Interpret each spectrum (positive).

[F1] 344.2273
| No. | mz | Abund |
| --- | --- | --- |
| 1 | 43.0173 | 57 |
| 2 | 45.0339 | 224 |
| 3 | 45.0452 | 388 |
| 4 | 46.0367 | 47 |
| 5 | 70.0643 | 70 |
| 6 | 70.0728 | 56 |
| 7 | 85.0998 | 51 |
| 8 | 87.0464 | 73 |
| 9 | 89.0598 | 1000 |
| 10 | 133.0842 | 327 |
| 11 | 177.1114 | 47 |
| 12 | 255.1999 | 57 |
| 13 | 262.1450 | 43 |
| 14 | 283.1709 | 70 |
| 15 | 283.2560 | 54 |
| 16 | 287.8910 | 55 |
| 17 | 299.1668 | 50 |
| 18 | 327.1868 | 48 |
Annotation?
By mass alone: 89.0598 C4H9O2+, 70.0643 C4H8N+, 45.0339 C2H5O+, 43.0173 C2H3O+. Formula: undetermined. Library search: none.

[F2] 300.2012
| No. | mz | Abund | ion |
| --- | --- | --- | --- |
| 1 | 44.0499 | 139 |  |
| 2 | 45.0345 | 775 | C2H5O+ |
| 3 | 62.0602 | 109 |  |
| 4 | 69.0327 | 152 | C4H5O+ |
| 5 | 89.0596 | 1000 | C4H9O2+ (piece *CCOCCO) |
| 6 | 98.0939 | 122 |  |
| 7 | 99.0442 | 65 | C5H7O2+ |
| 8 | 133.0859 | 481 | C6H13O3+ (piece *CCOCCOCCO) |
| 9 | 159.0831 | 51 |  |
| 10 | 190.0920 | 72 |  |
| 11 | 195.1209 | 86 |  |
| 12 | 201.1613 | 118 |  |
| 13 | 210.1828 | 301 |  |
| 14 | 211.1867 | 59 |  |
| 15 | 238.1779 | 47 |  |
| 16 | 241.2446 | 79 |  |
| 17 | 254.1414 | 50 |  |
| 18 | 256.0671 | 95 |  |
What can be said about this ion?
Likely Hexaethylene glycol, OCCOCCOCCOCCOCCOCCO (C12H26O7, [M+NH4]+). (p = 0.84).
Ranked candidates for C12H26O7 [M+NH4]+: Hexaethylene glycol, OCCOCCOCCOCCOCCOCCO 0.84; other 0.16

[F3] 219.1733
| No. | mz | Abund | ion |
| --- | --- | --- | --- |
| 1 | 41.0387 | 177 | C3H5+ |
| 2 | 57.0702 | 1000 | C4H9+ |
| 3 | 69.0714 | 77 |  |
| 4 | 71.0857 | 127 | C5H11+ |
| 5 | 91.0531 | 103 | C7H7+ |
| 6 | 102.0916 | 77 |  |
| 7 | 124.0183 | 59 |  |
| 8 | 131.0850 | 56 | C10H11+ loss of C5H12O |
| 9 | 134.1046 | 52 |  |
| 10 | 135.0789 | 84 |  |
| 11 | 161.1300 | 70 |  |
| 12 | 163.1073 | 68 |  |
| 13 | 175.0969 | 164 |  |
| 14 | 203.0732 | 80 |  |
| 15 | 219.1726 | 537 | C15H23O+ precursor |
Annotation?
Ion formula probably C15H23O+. The call may need more than this one scan. (p = 0.72).
Ranked candidates for C15H22O [M+H]+: 3,5-Di-tert-butylbenzaldehyde, CC(C)(C)c1cc(C=O)cc(C(C)(C)C)c1 0.31; other 0.69

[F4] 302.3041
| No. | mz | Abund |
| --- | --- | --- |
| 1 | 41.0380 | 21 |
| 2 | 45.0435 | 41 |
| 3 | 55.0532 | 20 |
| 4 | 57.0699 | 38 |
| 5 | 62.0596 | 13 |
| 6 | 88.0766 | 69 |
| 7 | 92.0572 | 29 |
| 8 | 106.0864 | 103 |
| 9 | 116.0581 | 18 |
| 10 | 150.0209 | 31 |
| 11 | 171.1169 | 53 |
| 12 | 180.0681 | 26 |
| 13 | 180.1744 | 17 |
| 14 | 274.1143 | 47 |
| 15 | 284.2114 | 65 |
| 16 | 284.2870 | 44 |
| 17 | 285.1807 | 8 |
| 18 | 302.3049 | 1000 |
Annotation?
Composition C18H40NO2+; not identified further.

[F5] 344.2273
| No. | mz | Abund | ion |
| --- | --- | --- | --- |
| 1 | 45.0341 | 761 | C2H5O+ |
| 2 | 45.0441 | 385 |  |
| 3 | 45.0617 | 117 |  |
| 4 | 57.0351 | 62 |  |
| 5 | 64.9249 | 94 |  |
| 6 | 89.0603 | 1000 |  |
| 7 | 95.0461 | 83 |  |
| 8 | 100.1138 | 62 |  |
| 9 | 111.1155 | 111 |  |
| 10 | 133.0862 | 534 |  |
| 11 | 169.0844 | 59 |  |
| 12 | 177.1118 | 75 |  |
| 13 | 195.1210 | 97 | C12H19S+ |
| 14 | 210.1889 | 83 |  |
| 15 | 227.2101 | 66 |  |
| 16 | 238.1781 | 73 | C14H24NO2+ |
| 17 | 287.8942 | 197 |  |
| 18 | 327.2057 | 59 |  |
What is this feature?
Ion formula probably C18H34NO3S+. The call may need more than this one scan. (p = 0.55).

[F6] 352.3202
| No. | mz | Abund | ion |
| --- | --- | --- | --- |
| 1 | 43.0189 | 320 | C2H3O+ |
| 2 | 57.0698 | 245 | C4H9+ |
| 3 | 67.0546 | 362 | C5H7+ |
| 4 | 69.0706 | 204 | C5H9+ |
| 5 | 81.0703 | 1000 | C6H9+ |
| 6 | 93.0705 | 356 | C7H9+ |
| 7 | 95.0850 | 470 | C7H11+ |
| 8 | 99.0415 | 297 |  |
| 9 | 109.1004 | 374 | C8H13+ |
| 10 | 111.1143 | 417 |  |
| 11 | 114.0963 | 292 |  |
| 12 | 123.1130 | 353 |  |
| 13 | 125.1280 | 206 |  |
| 14 | 177.1242 | 209 |  |
| 15 | 235.2035 | 260 |  |
| 16 | 318.2845 | 250 |  |
| 17 | 335.2947 | 231 | C22H39O2+ loss of NH3 |
| 18 | 336.2893 | 232 | C21H38NO2+ loss of CH4 |
Identity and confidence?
Ion formula probably C22H42NO2+. (p = 0.89).

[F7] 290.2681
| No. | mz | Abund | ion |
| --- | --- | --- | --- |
| 1 | 43.0177 | 69 | C2H3O+ |
| 2 | 56.0488 | 130 | C3H6N+ |
| 3 | 57.0700 | 137 | C4H9+ |
| 4 | 58.0660 | 154 | C3H8N+ |
| 5 | 60.0437 | 66 | C2H6NO+ |
| 6 | 74.0598 | 185 | C3H8NO+ |
| 7 | 86.0597 | 105 | C4H8NO+ |
| 8 | 88.0761 | 140 | C4H10NO+ |
| 9 | 89.0584 | 68 |  |
| 10 | 95.0830 | 84 |  |
| 11 | 100.1123 | 86 | C6H14N+ |
| 12 | 122.0804 | 58 | C4H12NO3+ |
| 13 | 151.1132 | 72 |  |
| 14 | 167.1059 | 69 |  |
| 15 | 173.9610 | 68 |  |
| 16 | 242.2458 | 613 | C15H32NO+ loss of CH4O2 |
| 17 | 272.2542 | 66 |  |
| 18 | 290.2682 | 1000 | C16H36NO3+ precursor |
Annotation?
[M+H]+ of C16H35NO3; a weak lead is N,N-bis(2-hydroxyethyl)dodecan-1-amine oxide, CCCCCCCCCCCC[N+]([O-])(CCO)CCO or something close to it. Class: Organonitrogen compounds. (p = 0.57).
Ranked candidates for C16H35NO3 [M+H]+: N,N-bis(2-hydroxyethyl)dodecan-1-amine oxide, CCCCCCCCCCCC[N+]([O-])(CCO)CCO 0.57; other 0.43

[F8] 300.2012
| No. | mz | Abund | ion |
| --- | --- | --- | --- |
| 1 | 45.0341 | 266 | C2H5O+ |
| 2 | 58.0644 | 43 |  |
| 3 | 71.0851 | 42 | C5H11+ |
| 4 | 79.0543 | 53 | C6H7+ |
| 5 | 89.0601 | 1000 | C4H9O2+ (piece *CCOCCO) |
| 6 | 99.0425 | 80 |  |
| 7 | 111.0445 | 48 | C6H7O2+ |
| 8 | 114.0591 | 55 |  |
| 9 | 133.0853 | 267 | C6H13O3+ (piece *CCOCCOCCO) |
| 10 | 210.1835 | 100 |  |
| 11 | 221.1351 | 66 |  |
| 12 | 241.1014 | 63 |  |
Which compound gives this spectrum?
Likely Hexaethylene glycol, OCCOCCOCCOCCOCCOCCO (C12H26O7, [M+NH4]+). (p = 0.86).
Ranked candidates for C12H26O7 [M+NH4]+: Hexaethylene glycol, OCCOCCOCCOCCOCCOCCO 0.86; other 0.14

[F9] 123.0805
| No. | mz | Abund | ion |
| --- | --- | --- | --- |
| 1 | 43.0186 | 854 | C2H3O+ loss of C6H8 |
| 2 | 67.0544 | 949 | C5H7+ loss of C3H4O |
| 3 | 77.0378 | 98 | C6H5+ loss of C2H6O |
| 4 | 78.0385 | 112 |  |
| 5 | 79.0529 | 576 |  |
| 6 | 80.0577 | 239 |  |
| 7 | 81.0452 | 199 |  |
| 8 | 81.0701 | 208 | C6H9+ loss of C2H2O |
| 9 | 94.0655 | 112 |  |
| 10 | 95.0386 | 103 |  |
| 11 | 95.0628 | 114 |  |
| 12 | 95.0846 | 234 | C7H11+ loss of CO |
| 13 | 96.0695 | 258 |  |
| 14 | 103.0524 | 224 |  |
| 15 | 105.0697 | 413 | C8H9+ loss of H2O |
| 16 | 106.0675 | 115 |  |
| 17 | 108.0562 | 125 | C7H8O+• |
| 18 | 123.0804 | 1000 | C8H11O+ precursor |
Identity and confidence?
C8H11O+; most likely C8H10O as [M+H]+. No structure assigned. (p = 0.71).

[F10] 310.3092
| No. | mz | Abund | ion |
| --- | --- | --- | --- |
| 1 | 43.0180 | 341 | C2H3O+ |
| 2 | 43.0546 | 772 | C3H7+ |
| 3 | 55.0539 | 380 | C4H7+ |
| 4 | 57.0325 | 321 | C3H5O+ |
| 5 | 57.0707 | 550 | C4H9+ |
| 6 | 68.0588 | 315 |  |
| 7 | 69.0693 | 306 | C5H9+ |
| 8 | 83.0857 | 1000 | C6H11+ |
| 9 | 84.0871 | 340 |  |
| 10 | 85.1011 | 452 | C6H13+ |
| 11 | 95.0853 | 286 | C7H11+ |
| 12 | 100.0756 | 718 | C5H10NO+ |
| 13 | 107.0839 | 359 |  |
| 14 | 111.0797 | 303 | C7H11O+ |
| 15 | 111.1152 | 425 |  |
| 16 | 112.0752 | 323 | C6H10NO+ |
| 17 | 196.1035 | 283 |  |
| 18 | 227.2554 | 278 |  |
Annotation?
Tentatively the lipid FA 20:1 amide (C20H39NO, [M+H]+). (p = 0.58).

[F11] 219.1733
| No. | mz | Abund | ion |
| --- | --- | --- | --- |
| 1 | 43.0190 | 81 |  |
| 2 | 57.0698 | 1000 | C4H9+ |
| 3 | 93.0686 | 87 |  |
| 4 | 105.0707 | 130 | C8H9+ |
| 5 | 106.0842 | 45 |  |
| 6 | 107.0851 | 40 | C8H11+ |
| 7 | 135.1153 | 154 |  |
| 8 | 163.1116 | 159 | C11H15O+ loss of C4H8 |
| 9 | 203.1361 | 201 |  |
| 10 | 219.1743 | 354 | C15H23O+ precursor |
What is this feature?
C15H23O+; most likely C15H22O as [M+H]+. No structure assigned. This scan alone may not settle the call. (p = 0.72).
Ranked candidates for C15H22O [M+H]+: 3,5-Di-tert-butylbenzaldehyde, CC(C)(C)c1cc(C=O)cc(C(C)(C)C)c1 0.13; other 0.87

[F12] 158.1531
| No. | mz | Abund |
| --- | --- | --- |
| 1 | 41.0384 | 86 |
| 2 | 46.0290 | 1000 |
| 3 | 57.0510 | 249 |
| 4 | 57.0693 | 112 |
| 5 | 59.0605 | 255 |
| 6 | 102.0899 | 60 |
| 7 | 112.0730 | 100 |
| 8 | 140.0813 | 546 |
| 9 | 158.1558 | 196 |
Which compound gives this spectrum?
Composition C9H20NO+; not identified further. This scan alone may not settle the call.

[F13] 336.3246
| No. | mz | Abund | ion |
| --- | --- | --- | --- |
| 1 | 45.0453 | 235 |  |
| 2 | 57.0340 | 405 | C3H5O+ |
| 3 | 57.0705 | 631 | C4H9+ |
| 4 | 69.0706 | 663 | C5H9+ |
| 5 | 81.0703 | 852 | C6H9+ |
| 6 | 83.0859 | 1000 | C6H11+ |
| 7 | 85.0637 | 360 | C5H9O+ |
| 8 | 89.0565 | 226 |  |
| 9 | 95.0854 | 221 | C7H11+ |
| 10 | 97.0991 | 391 |  |
| 11 | 111.0454 | 216 |  |
| 12 | 111.1174 | 444 | C8H15+ |
| 13 | 119.0852 | 239 | C9H11+ |
| 14 | 123.1152 | 250 |  |
| 15 | 125.0573 | 242 |  |
| 16 | 133.0819 | 209 |  |
| 17 | 319.2954 | 811 |  |
| 18 | 336.3250 | 213 | C22H42NO+ precursor |
Best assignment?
Tentatively the lipid FA 22:2 amide (C22H41NO, [M+H]+). (p = 0.58).

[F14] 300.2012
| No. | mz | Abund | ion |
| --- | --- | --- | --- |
| 1 | 45.0340 | 889 | C2H5O+ |
| 2 | 87.0425 | 80 |  |
| 3 | 89.0602 | 1000 | C4H9O2+ (piece *CCOCCO) |
| 4 | 115.0549 | 62 | C9H7+ |
| 5 | 133.0859 | 428 | C6H13O3+ (piece *CCOCCOCCO) |
| 6 | 151.1457 | 74 |  |
| 7 | 152.0678 | 60 |  |
| 8 | 153.0506 | 44 |  |
| 9 | 175.0906 | 68 |  |
| 10 | 177.1089 | 40 |  |
| 11 | 210.1823 | 164 |  |
Annotation?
Likely Hexaethylene glycol, OCCOCCOCCOCCOCCOCCO (C12H26O7, [M+NH4]+). (p = 0.89).
Ranked candidates for C12H26O7 [M+NH4]+: Hexaethylene glycol, OCCOCCOCCOCCOCCOCCO 0.89; other 0.11

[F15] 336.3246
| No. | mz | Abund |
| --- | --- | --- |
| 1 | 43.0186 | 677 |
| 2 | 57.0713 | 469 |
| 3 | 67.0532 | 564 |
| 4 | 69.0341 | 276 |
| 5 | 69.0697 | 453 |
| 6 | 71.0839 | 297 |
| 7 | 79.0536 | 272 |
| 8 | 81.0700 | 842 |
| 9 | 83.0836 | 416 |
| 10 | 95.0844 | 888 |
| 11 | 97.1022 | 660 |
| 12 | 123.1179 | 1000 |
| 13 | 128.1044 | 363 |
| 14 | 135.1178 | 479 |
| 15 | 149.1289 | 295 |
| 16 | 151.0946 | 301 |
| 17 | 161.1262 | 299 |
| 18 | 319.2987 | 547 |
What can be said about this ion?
Ion formula probably C22H42NO+. This scan alone may not settle the call.

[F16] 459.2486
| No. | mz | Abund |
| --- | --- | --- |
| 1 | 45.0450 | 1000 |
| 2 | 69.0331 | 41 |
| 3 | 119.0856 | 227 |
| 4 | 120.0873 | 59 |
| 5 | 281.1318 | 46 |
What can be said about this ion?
By mass alone: 119.0856 C9H11+. Formula: undetermined. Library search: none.

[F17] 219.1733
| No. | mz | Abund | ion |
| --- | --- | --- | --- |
| 1 | 41.9143 | 49 |  |
| 2 | 43.0177 | 51 | C2H3O+ |
| 3 | 57.0701 | 1000 | C4H9+ |
| 4 | 69.0699 | 59 | C5H9+ |
| 5 | 70.0637 | 69 |  |
| 6 | 105.0671 | 63 |  |
| 7 | 119.0852 | 90 | C9H11+ |
| 8 | 123.1164 | 138 | C9H15+ loss of C6H8O |
| 9 | 133.0630 | 43 |  |
| 10 | 135.1164 | 140 | C10H15+ loss of C5H8O |
| 11 | 146.1053 | 45 |  |
| 12 | 147.1046 | 129 |  |
| 13 | 148.0834 | 96 |  |
| 14 | 149.1327 | 112 | C11H17+ loss of C4H6O |
| 15 | 163.1090 | 238 |  |
| 16 | 177.1258 | 119 |  |
| 17 | 203.1399 | 200 |  |
| 18 | 219.1732 | 805 | C15H23O+ precursor |
Best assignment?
C15H23O+; most likely C15H22O as [M+H]+. No structure assigned. This scan alone may not settle the call. (p = 0.92).
Ranked candidates for C15H22O [M+H]+: 3,5-Di-tert-butylbenzaldehyde, CC(C)(C)c1cc(C=O)cc(C(C)(C)C)c1 0.12; other 0.88

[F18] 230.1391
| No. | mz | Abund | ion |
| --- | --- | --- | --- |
| 1 | 42.0344 | 79 | C2H4N+ |
| 2 | 43.0555 | 44 |  |
| 3 | 62.0601 | 25 |  |
| 4 | 68.0573 | 24 |  |
| 5 | 69.0684 | 22 |  |
| 6 | 82.0651 | 77 | C5H8N+ |
| 7 | 90.0910 | 28 |  |
| 8 | 98.0954 | 28 | C6H12N+ |
| 9 | 107.0608 | 68 | C6H7N2+ |
| 10 | 108.0677 | 19 |  |
| 11 | 124.0870 | 200 | C6H10N3+ |
| 12 | 148.0876 | 108 | C8H10N3+ loss of C4H6N2 |
| 13 | 149.0821 | 132 | C7H9N4+ loss of C5H7N |
| 14 | 172.0867 | 57 | C10H10N3+ loss of C2H6N2 |
| 15 | 189.1136 | 43 | C10H13N4+ loss of C2H3N |
| 16 | 202.2165 | 33 |  |
| 17 | 212.2355 | 57 |  |
| 18 | 230.1389 | 1000 | C12H16N5+ precursor |
Annotation?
Ion formula probably C12H16N5+. (p = 0.67).

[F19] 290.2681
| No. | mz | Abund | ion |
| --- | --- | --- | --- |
| 1 | 43.0544 | 104 | C3H7+ |
| 2 | 45.0330 | 155 | C2H5O+ |
| 3 | 56.0502 | 173 | C3H6N+ |
| 4 | 58.0658 | 253 | C3H8N+ |
| 5 | 69.0692 | 101 | C5H9+ |
| 6 | 74.0607 | 111 | C3H8NO+ |
| 7 | 88.0761 | 332 | C4H10NO+ |
| 8 | 114.0694 | 136 |  |
| 9 | 117.0735 | 132 |  |
| 10 | 118.0863 | 262 | C5H12NO2+ |
| 11 | 122.0806 | 175 | C4H12NO3+ |
| 12 | 145.1031 | 81 |  |
| 13 | 172.0870 | 120 |  |
| 14 | 190.0976 | 105 |  |
| 15 | 216.9820 | 77 |  |
| 16 | 219.1748 | 84 |  |
| 17 | 242.2457 | 666 |  |
| 18 | 290.2696 | 1000 | C16H36NO3+ precursor |
What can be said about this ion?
Ion formula probably C16H36NO3+. (p = 0.86).
Ranked candidates: 16-hydroxypalmitic acid, O=C(O)CCCCCCCCCCCCCCCO as [M+NH4]+ 0.26; hydroxyhexadecanoate, CCCCCCCCCCCCCCC(O)C(=O)O as [M+NH4]+ 0.06; N,N-bis(2-hydroxyethyl)dodecan-1-amine oxide, CCCCCCCCCCCC[N+]([O-])(CCO)CCO as [M+H]+ 0.03; other 0.65

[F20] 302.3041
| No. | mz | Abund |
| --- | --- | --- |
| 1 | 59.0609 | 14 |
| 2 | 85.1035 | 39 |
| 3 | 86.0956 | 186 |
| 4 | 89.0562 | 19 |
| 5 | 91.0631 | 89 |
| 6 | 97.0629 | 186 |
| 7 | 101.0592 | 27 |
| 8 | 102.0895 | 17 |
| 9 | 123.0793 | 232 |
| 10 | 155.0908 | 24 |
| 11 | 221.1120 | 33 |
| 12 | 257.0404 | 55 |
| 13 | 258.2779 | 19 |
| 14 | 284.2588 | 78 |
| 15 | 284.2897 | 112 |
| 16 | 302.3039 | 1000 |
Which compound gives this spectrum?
C18H40NO2+; most likely C18H39NO2 as [M+H]+. No structure assigned.

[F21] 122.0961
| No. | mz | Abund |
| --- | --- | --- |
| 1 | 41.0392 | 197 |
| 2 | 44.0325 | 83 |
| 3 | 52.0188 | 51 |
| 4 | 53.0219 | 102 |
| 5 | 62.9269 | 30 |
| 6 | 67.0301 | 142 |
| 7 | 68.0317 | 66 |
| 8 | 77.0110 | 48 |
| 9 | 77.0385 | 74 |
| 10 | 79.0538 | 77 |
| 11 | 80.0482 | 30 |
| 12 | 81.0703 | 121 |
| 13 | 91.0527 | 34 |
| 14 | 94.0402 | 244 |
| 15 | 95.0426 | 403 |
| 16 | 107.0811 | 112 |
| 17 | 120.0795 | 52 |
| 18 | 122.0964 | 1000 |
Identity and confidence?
C8H12N+; most likely C8H11N as [M+H]+. No structure assigned.

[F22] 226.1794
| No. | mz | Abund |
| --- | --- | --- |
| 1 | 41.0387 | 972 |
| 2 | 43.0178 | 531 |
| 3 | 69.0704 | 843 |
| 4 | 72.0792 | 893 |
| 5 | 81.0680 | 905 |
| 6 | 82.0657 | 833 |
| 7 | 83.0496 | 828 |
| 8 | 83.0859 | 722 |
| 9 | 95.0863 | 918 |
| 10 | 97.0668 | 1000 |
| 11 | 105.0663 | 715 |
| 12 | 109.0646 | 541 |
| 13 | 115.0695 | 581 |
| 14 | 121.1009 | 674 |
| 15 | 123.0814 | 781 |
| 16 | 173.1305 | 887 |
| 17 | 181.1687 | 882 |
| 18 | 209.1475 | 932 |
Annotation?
Composition C13H24NO2+; not identified further. This scan alone may not settle the call.

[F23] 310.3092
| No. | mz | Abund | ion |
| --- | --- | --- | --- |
| 1 | 43.0180 | 302 | C2H3O+ |
| 2 | 57.0699 | 507 | C4H9+ |
| 3 | 69.0705 | 867 | C5H9+ |
| 4 | 71.0841 | 246 |  |
| 5 | 83.0845 | 1000 | C6H11+ |
| 6 | 85.1005 | 215 | C6H13+ |
| 7 | 95.0845 | 281 | C7H11+ |
| 8 | 97.1017 | 295 | C7H13+ |
| 9 | 98.0983 | 234 |  |
| 10 | 109.1006 | 283 | C8H13+ |
| 11 | 111.1169 | 221 | C8H15+ |
| 12 | 123.1167 | 460 | C9H15+ |
| 13 | 179.1687 | 219 |  |
| 14 | 195.1745 | 290 | C13H23O+ |
| 15 | 226.2157 | 244 | C14H28NO+ loss of C6H12 |
| 16 | 228.1943 | 278 |  |
| 17 | 294.1425 | 257 |  |
| 18 | 310.3121 | 314 | C20H40NO+ precursor |
Best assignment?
Tentatively the lipid FA 20:1 amide (C20H39NO, [M+H]+). (p = 0.58).

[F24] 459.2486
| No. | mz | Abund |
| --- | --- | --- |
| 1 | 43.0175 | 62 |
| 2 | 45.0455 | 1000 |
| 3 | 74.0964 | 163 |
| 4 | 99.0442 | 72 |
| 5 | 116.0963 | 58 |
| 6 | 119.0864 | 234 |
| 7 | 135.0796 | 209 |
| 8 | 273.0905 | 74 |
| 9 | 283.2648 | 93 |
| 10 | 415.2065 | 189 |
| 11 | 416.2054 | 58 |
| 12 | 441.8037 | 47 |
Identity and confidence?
By mass alone: 119.0864 C9H11+, 99.0442 C5H7O2+, 74.0964 C4H12N+, 43.0175 C2H3O+. Formula candidates: C25H35N2O6+ 0.16. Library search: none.

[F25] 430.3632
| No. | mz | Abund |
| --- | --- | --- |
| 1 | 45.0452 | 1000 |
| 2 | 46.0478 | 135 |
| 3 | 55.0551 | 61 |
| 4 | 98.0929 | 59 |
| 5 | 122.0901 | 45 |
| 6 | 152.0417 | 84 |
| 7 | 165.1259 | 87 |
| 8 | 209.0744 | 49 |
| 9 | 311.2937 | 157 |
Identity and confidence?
By mass alone: 55.0551 C4H7+. Formula candidates: C23H48N3O4+ 0.09. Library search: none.

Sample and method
Species: Homo sapiens
Mass spectrometer: 6545 Q-TOF LC/MS
Data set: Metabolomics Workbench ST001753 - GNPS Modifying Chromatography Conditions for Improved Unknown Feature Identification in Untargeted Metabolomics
Keywords: GNPS
Repository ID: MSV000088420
